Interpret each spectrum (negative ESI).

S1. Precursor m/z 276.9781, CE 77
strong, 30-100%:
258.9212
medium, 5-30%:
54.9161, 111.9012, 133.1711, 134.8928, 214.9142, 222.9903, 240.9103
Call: Likely inorganic or metal-containing ion. (p = 0.80). Retention 7.4 min.

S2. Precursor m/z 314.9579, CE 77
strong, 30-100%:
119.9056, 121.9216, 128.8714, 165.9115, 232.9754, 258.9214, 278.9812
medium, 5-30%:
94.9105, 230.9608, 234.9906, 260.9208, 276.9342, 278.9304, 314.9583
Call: Likely inorganic or metal-containing ion. (p = 0.80). Retention 7.5 min.

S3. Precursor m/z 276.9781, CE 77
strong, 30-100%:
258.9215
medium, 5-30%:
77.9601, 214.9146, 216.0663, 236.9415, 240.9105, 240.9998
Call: Likely inorganic or metal-containing ion. (p = 0.80). Retention 7.5 min.

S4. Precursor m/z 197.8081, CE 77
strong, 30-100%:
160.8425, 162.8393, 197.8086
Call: Likely inorganic or metal-containing ion. (p = 0.65). Retention 7.5 min.

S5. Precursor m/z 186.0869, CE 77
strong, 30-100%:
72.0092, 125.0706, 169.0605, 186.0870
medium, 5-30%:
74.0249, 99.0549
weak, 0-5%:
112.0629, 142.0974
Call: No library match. No formula scored well. Losses from the precursor: NH3 to 169.0605. Retention 7.5 min.

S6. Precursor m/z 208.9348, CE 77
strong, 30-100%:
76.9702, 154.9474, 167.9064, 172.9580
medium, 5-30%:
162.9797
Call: Best ion formula, uncertain: C5H3Cl2N2OS-. This scan alone may not settle the call. (p = 0.70). Retention 7.5 min.
Peak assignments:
- 172.9580: C5H2ClN2OS- loss of HCl

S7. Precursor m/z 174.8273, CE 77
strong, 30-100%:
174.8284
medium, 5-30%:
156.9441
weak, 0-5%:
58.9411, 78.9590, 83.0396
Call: Likely inorganic or metal-containing ion. (p = 0.65). Retention 7.4 min.

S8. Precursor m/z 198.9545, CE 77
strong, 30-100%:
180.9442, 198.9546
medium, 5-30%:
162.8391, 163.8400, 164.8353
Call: Likely inorganic or metal-containing ion. (p = 0.80). Retention 7.4 min.

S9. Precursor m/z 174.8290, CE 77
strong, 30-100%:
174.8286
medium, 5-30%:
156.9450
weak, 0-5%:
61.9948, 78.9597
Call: Likely inorganic or metal-containing ion. This scan alone may not settle the call. (p = 0.78). Retention 7.5 min.

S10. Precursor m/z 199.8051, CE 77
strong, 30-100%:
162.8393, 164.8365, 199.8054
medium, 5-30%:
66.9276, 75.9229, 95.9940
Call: Likely inorganic or metal-containing ion. (p = 0.65). Retention 7.4 min.

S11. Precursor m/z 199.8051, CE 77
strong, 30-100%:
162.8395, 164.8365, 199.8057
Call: Likely inorganic or metal-containing ion. This scan alone may not settle the call. (p = 0.78). Retention 7.5 min.

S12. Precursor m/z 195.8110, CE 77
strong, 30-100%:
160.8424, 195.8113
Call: Likely inorganic or metal-containing ion. This scan alone may not settle the call. (p = 0.76). Retention 7.5 min.

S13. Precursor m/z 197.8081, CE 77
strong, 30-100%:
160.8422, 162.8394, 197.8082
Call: Likely inorganic or metal-containing ion. This scan alone may not settle the call. (p = 0.78). Retention 7.4 min.

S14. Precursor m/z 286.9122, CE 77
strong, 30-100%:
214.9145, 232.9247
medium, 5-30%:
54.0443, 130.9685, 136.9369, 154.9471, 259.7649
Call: Likely inorganic or metal-containing ion. This scan alone may not settle the call. (p = 0.78). Retention 7.5 min.

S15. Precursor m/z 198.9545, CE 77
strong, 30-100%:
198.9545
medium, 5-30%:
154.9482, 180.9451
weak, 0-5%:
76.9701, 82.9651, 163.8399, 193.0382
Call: Likely inorganic or metal-containing ion. (p = 0.80). Retention 7.5 min.

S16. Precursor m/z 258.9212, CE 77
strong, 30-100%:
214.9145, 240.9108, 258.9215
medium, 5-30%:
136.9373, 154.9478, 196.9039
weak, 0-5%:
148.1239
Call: Likely inorganic or metal-containing ion. (p = 0.80). Retention 7.5 min.

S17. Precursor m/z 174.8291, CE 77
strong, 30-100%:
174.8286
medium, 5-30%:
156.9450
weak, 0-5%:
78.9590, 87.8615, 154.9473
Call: Likely inorganic or metal-containing ion. This scan alone may not settle the call. (p = 0.78). Retention 7.5 min.

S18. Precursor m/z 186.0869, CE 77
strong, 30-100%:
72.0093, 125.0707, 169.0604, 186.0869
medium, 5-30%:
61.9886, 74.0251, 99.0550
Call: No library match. No formula scored well. Losses from the precursor: NH3 to 169.0604. Retention 7.4 min.

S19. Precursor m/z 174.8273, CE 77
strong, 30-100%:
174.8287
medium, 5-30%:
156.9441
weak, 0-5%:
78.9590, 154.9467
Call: Likely inorganic or metal-containing ion. (p = 0.80). Retention 7.5 min.

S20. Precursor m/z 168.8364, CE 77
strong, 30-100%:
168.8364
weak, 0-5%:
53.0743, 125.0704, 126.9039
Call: Likely inorganic or metal-containing ion. This scan alone may not settle the call. (p = 0.78). Retention 7.5 min.

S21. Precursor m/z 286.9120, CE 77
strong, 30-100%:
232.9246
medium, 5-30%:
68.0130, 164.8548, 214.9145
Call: Likely inorganic or metal-containing ion. (p = 0.65). Retention 7.4 min.

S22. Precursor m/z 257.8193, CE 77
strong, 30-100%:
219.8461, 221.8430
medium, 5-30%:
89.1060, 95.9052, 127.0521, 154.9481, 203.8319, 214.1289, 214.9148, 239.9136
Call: Likely inorganic or metal-containing ion. (p = 0.65) The spectrum may be mixed. Retention 7.4 min.

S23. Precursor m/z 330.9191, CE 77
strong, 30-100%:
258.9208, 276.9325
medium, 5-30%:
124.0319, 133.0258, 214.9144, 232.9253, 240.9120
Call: Likely inorganic or metal-containing ion. (p = 0.80). Retention 7.4 min.

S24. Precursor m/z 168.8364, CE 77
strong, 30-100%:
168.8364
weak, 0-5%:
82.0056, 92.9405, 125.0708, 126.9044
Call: Likely inorganic or metal-containing ion. This scan alone may not settle the call. (p = 0.78). Retention 7.5 min.

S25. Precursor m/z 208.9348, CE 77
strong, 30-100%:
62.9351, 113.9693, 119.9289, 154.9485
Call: Likely inorganic or metal-containing ion. (p = 0.65). Retention 7.5 min.

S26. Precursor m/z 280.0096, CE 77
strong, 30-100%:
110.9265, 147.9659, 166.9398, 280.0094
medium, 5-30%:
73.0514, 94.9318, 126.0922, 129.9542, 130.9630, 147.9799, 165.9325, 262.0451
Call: Likely inorganic or metal-containing ion. (p = 0.80). Retention 7.5 min.

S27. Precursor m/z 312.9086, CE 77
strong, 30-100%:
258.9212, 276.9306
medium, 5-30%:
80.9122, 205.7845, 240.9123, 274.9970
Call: Likely inorganic or metal-containing ion. This scan alone may not settle the call. (p = 0.78). Retention 7.4 min.

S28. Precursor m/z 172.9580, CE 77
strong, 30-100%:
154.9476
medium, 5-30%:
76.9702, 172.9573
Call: Likely inorganic or metal-containing ion. This scan alone may not settle the call. (p = 0.78) The spectrum may be mixed. Retention 7.4 min.

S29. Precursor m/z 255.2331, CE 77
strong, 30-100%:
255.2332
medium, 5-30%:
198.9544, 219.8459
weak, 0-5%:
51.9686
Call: The ion is C16H31O2-. Retention 7.4 min.

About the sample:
Sample origin: Escherichia coli
MS platform: Thermo Orbitrap Exploris 240
Material: bacterial cell pellet
Treatment: untreated growth control
Strain: clinical isolate
Time: 4 h
Title: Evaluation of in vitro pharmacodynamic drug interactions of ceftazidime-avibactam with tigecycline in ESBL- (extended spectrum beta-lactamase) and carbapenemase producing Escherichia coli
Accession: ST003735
